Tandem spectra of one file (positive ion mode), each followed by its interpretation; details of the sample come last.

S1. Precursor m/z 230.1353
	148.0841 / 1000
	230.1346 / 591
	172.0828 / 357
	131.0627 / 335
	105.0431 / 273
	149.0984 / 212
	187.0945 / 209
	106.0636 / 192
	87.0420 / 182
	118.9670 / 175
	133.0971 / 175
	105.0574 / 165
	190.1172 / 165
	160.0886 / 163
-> No confident formula. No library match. Retention time: 10.6 min.

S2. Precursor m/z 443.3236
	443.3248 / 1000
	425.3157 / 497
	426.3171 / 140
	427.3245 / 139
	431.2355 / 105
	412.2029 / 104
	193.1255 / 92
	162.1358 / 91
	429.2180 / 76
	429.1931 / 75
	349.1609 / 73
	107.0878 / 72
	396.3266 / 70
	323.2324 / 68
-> Neutral losses: H2O to 425.3157. No confident formula. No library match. Retention time: 5.6 min.

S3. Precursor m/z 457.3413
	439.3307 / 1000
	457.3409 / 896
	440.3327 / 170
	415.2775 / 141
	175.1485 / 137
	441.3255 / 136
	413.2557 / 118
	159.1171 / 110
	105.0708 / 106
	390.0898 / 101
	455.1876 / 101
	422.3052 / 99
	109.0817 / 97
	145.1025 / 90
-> Best ion formula, uncertain: C28H45N2O3+. (p = 0.55). Retention time: 5.5 min.
Peaks:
  105.0708 C8H9+
  159.1171 C12H15+
  175.1485 C13H19+
  422.3052 C28H40NO2+
  439.3307 C28H43N2O2+
  457.3409 C28H45N2O3+ (precursor)

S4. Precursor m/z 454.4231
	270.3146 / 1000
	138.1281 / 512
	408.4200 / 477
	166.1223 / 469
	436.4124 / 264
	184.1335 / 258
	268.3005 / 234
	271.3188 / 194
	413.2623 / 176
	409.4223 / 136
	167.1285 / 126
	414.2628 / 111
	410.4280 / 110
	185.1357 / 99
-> [M+H]+ of C28H55NO3; a weak lead is 10-(octadecylamino)-10-oxodecanoic acid, CCCCCCCCCCCCCCCCCCNC(=O)CCCCCCCCC(=O)O or something close to it. Likely class: Fatty Acyls. (p = 0.65). Retention time: 9.6 min.
Peaks:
  138.1281 C9H16N+
  166.1223 C10H16NO+
  184.1335 C10H18NO2+
  268.3005 C18H38N+
  270.3146 C18H40N+
  408.4200 C27H54NO+
  436.4124 C28H54NO2+
Possible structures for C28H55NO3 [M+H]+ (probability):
  65% 10-(octadecylamino)-10-oxodecanoic acid, CCCCCCCCCCCCCCCCCCNC(=O)CCCCCCCCC(=O)O
  35% other

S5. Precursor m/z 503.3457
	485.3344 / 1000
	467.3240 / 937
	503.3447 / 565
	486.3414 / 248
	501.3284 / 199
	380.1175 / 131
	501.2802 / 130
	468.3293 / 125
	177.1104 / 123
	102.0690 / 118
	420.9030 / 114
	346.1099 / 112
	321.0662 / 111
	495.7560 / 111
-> Neutral losses: H2O to 485.3344, 2 H2O to 467.3240. No confident formula. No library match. Retention time: 5.1 min.

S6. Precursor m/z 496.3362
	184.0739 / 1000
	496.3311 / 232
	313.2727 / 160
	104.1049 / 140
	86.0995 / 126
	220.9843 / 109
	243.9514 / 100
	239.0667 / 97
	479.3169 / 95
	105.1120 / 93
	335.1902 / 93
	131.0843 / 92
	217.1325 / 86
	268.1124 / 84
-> Best ion formula, uncertain: C24H51NO7P+. (p = 0.74). Retention time: 6.7 min.
Peaks:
  131.0843 C10H11+
  184.0739 C5H15NO4P+
  239.0667 C8H16O6P+
  313.2727 C19H37O3+
  479.3169 C24H48O7P+

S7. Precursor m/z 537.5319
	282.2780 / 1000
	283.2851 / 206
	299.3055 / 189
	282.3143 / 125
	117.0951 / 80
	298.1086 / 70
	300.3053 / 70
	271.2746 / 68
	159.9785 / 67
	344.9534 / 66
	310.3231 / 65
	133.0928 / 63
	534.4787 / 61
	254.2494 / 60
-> Best ion formula, uncertain: C34H69N2O2+. A better scan would help confirm this. (p = 0.75). Retention time: 9.2 min.
Peaks:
  254.2494 C16H32NO+
  271.2746 C16H35N2O+
  282.2780 C18H36NO+
  282.3143 C19H40N+
  299.3055 C18H39N2O+
Possible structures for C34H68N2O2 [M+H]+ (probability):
  25% N-[2-(hexadecanoylamino)ethyl]hexadecanamide, CCCCCCCCCCCCCCCC(=O)NCCNC(=O)CCCCCCCCCCCCCCC
  75% other

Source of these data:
The study covers: Homo sapiens, Rattus norvegicus
Acquired on: maXis
Preparation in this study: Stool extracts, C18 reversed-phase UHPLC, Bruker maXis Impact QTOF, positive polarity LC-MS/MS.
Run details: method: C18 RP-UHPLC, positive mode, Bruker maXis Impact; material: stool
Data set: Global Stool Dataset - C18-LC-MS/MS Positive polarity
Tags: Stool
MassIVE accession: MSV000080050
